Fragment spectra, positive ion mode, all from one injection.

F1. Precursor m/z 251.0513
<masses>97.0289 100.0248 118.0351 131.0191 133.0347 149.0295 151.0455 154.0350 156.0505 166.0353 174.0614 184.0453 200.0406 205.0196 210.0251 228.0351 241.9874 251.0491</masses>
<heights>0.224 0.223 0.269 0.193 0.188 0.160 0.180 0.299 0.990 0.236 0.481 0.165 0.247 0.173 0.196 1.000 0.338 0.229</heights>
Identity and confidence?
Fragments with one fitting formula: 97.0289 C5H5O2+. tR 759 s. CE 35.

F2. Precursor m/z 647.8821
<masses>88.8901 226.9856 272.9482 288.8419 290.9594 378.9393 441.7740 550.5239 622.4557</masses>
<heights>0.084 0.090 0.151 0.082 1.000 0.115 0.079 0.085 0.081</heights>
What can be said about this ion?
Reads as inorganic or metal-containing ion. Confidence 0.80. tR 924 s. CE 35.

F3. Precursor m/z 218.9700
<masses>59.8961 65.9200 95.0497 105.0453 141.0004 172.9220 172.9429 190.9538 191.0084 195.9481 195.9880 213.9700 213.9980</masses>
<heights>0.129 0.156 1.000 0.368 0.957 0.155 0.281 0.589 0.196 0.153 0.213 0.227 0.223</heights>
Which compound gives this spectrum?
No confident match or formula. tR 897 s. CE 35.

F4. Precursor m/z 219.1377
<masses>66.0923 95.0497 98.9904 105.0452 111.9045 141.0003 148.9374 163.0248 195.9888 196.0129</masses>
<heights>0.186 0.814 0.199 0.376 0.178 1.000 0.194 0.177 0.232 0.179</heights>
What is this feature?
Fragments with one fitting formula: 95.0497 C6H7O+. tR 697 s. CE 35.

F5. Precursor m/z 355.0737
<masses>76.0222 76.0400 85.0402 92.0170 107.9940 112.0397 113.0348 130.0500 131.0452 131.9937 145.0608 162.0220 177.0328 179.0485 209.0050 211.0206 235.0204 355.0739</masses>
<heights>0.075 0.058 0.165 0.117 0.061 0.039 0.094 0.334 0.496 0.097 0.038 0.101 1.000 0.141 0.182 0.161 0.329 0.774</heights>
<ann>"C2H6NS+" "C2H6NO2+" "C3H5N2O+" "C2H6NOS+" "" "" "C4H5N2O2+" "C5H8NO3+" "C4H7N2O3+" "" "" "C5H8NO3S+" "C5H9N2O3S+" "C5H11N2O3S+" "C5H9N2O3S2+" "C5H11N2O3S2+" "C7H11N2O3S2+" "C10H19N4O6S2+ precursor"</ann>
Which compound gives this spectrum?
[M+H]+ of C10H18N4O6S2; probably Cys-Gly disulfide, NC(CSSCC(N)C(=O)NCC(=O)O)C(=O)NCC(=O)O or a near isomer. Confidence 0.74. tR 695 s. CE 35.
Possible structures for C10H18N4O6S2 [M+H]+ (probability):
Cys-Gly disulfide, NC(CSSCC(N)C(=O)NCC(=O)O)C(=O)NCC(=O)O 0.74
something else 0.26

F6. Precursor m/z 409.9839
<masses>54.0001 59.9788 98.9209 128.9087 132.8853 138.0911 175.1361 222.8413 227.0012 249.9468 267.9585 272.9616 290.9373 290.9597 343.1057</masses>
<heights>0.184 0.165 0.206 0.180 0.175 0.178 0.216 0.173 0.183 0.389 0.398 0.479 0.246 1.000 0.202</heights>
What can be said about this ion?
Reads as inorganic or metal-containing ion. Confidence 0.65. tR 899 s. CE 35.

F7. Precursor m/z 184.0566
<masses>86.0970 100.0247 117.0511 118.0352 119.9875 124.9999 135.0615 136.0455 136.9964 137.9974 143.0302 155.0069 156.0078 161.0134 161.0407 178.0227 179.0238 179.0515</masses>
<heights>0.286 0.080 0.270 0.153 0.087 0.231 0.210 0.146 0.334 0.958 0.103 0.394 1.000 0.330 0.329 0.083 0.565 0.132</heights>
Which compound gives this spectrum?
No confident match or formula. The spectrum may be mixed. tR 791 s. CE 35.

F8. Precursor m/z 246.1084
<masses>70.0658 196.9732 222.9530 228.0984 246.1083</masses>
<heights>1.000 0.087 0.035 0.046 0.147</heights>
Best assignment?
Candidate ion formulas, none certain: C9H16N3O5+ (51% of fragment height). If right, neutral C9H15N3O5, [M+H]+. Under C9H16N3O5+: fragment formulas: 228.0984 C9H14N3O4+, 70.0658 C4H8N+. tR 826 s. CE 35.

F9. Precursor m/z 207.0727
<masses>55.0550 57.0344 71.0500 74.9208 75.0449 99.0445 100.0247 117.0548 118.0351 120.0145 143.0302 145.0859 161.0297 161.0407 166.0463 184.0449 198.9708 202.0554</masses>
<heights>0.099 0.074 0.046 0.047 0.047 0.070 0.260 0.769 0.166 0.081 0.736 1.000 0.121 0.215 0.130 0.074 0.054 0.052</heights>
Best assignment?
Fragments with one fitting formula: 117.0548 C5H9O3+, 99.0445 C5H7O2+. The spectrum may be mixed. tR 729 s. CE 35.

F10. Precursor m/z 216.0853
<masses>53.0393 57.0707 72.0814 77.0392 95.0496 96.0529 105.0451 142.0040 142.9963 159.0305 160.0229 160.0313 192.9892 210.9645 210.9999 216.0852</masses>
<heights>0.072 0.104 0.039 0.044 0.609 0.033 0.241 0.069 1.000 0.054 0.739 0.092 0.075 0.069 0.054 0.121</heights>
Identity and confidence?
Mass differences fit C4H8 to 160.0229. Fragments with one fitting formula: 105.0451 C6H5N2+, 95.0496 C6H7O+. tR 767 s. CE 35.

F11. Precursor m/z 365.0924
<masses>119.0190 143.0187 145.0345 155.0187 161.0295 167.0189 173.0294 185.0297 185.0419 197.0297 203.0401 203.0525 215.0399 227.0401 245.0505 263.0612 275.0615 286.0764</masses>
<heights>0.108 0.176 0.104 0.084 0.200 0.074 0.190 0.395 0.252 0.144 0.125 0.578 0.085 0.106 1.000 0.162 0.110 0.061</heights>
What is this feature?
Mass differences fit C6H10O5 to 203.0401, C6H12O6 to 185.0297. tR 711 s. CE 35.

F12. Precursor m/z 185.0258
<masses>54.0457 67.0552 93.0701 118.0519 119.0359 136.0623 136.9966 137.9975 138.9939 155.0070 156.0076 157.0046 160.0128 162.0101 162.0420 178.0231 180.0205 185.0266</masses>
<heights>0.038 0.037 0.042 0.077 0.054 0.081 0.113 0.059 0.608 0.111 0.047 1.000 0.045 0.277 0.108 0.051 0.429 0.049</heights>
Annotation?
Unassigned. tR 938 s. CE 35.

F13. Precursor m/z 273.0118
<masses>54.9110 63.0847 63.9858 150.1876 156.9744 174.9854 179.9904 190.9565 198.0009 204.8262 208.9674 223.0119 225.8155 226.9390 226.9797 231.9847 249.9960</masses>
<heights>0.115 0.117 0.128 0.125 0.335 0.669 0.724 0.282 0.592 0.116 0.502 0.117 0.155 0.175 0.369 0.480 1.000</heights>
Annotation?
Reads as inorganic or metal-containing ion. Confidence 0.65. The spectrum may be mixed. tR 885 s. CE 35.

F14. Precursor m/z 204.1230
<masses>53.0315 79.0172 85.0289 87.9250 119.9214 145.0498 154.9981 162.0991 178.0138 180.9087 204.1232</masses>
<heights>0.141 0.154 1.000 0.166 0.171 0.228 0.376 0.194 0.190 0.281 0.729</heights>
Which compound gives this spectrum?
Tentatively Acetylcarnitine, CC(=O)OC(CC(=O)O)C[N+](C)(C)C (C9H18NO4, [M]+). tR 790 s. CE 35.

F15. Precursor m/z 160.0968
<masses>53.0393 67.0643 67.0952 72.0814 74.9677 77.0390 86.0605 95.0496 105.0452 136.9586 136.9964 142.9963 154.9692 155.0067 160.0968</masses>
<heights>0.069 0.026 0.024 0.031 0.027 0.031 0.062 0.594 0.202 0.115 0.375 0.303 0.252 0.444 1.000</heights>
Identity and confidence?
Best ion formula, uncertain: C7H14NO3+. The call may need more than this one scan. Some main peaks are unassigned, so the spectrum may be mixed. tR 853 s. CE 35.

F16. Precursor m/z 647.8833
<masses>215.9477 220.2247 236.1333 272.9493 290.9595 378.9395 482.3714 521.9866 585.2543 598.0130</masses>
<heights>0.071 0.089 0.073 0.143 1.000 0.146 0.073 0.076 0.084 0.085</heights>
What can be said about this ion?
Reads as inorganic or metal-containing ion. Confidence 0.80. tR 975 s. CE 35.

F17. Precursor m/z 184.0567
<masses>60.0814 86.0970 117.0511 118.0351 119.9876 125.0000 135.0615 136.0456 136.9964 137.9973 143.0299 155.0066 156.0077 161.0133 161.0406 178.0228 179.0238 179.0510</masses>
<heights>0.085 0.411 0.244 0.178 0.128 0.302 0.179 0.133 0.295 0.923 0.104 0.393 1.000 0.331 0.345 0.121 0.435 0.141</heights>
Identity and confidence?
Fragments with one fitting formula: 60.0814 C3H10N+. The spectrum may be mixed. tR 694 s. CE 35.

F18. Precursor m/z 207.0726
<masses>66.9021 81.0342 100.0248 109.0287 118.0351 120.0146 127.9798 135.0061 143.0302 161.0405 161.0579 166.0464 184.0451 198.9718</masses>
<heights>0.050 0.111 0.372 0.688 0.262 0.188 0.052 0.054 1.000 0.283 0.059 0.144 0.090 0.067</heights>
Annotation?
Fragments with one fitting formula: 109.0287 C6H5O2+. tR 807 s. CE 35.

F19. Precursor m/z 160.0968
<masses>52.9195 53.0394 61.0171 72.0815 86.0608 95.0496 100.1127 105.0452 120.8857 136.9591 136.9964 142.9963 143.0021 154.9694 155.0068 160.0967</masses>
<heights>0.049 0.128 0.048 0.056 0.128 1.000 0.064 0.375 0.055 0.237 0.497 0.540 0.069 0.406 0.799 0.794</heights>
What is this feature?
Best ion formula, uncertain: C7H14NO3+. The call may need more than this one scan. Some main peaks are unassigned, so the spectrum may be mixed. tR 790 s. CE 35.

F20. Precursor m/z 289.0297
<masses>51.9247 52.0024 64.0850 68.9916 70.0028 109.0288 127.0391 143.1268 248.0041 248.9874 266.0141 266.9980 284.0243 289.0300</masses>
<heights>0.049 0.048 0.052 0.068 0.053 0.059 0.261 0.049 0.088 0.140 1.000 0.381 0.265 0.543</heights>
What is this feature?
Fragments with one fitting formula: 109.0288 C6H5O2+. tR 725 s. CE 35.

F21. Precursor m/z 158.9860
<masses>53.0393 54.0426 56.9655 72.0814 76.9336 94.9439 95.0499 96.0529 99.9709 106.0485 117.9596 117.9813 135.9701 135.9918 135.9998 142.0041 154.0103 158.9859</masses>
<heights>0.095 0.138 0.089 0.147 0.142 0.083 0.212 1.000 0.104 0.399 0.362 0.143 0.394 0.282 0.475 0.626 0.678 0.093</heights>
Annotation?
Unknown. tR 910 s. CE 35.

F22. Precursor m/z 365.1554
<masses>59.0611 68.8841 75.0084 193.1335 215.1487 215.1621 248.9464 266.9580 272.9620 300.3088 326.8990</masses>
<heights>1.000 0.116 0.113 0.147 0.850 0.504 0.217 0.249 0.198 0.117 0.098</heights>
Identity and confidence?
Best ion formula, uncertain: C14H25N2O9+. This ion alone may not settle the call. tR 788 s. CE 35.

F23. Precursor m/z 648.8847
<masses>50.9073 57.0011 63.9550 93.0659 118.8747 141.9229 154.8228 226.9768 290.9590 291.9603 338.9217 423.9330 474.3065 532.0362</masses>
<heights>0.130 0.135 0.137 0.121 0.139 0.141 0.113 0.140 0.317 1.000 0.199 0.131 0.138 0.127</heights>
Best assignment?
Reads as inorganic or metal-containing ion. Confidence 0.65. tR 816 s. CE 35.

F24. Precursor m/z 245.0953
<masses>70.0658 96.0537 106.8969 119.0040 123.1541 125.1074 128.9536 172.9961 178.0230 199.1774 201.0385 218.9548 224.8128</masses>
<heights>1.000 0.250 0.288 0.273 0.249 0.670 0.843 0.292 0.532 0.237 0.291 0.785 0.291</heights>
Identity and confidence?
Ion formula C10H17N2O3S+; adduct and structure open. This ion alone may not settle the call. tR 834 s. CE 35.

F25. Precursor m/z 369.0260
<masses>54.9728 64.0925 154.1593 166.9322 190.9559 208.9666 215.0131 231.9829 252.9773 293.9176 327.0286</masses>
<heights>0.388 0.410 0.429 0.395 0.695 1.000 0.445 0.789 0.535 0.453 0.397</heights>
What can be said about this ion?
Reads as inorganic or metal-containing ion. Confidence 0.65. tR 744 s. CE 35.

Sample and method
Instrument: Q Exactive
Study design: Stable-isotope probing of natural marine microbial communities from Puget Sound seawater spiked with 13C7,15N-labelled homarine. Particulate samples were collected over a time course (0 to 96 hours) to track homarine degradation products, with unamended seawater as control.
Run details: method: HILIC positive mode DDA; material: standard mix of compounds in water; run type: standard; chromatography: HILIC; SeQuant ZIC- pHILIC (150 x 2.1mm,5um); sample source: Standards
Project: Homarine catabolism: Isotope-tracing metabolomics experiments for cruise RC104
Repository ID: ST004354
